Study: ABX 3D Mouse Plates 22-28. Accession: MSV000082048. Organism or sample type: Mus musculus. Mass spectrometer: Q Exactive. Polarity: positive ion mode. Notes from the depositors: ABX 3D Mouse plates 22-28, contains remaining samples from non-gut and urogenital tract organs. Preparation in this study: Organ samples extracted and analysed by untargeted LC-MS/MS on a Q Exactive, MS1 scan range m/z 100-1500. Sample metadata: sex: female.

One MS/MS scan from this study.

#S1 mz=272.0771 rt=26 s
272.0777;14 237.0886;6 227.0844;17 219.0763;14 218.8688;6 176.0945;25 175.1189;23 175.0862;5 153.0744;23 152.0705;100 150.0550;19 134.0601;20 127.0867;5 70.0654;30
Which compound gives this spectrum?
Tentative composition C11H15N2O4S+. The selected precursor is its M+1 isotope peak. (p = 0.53)
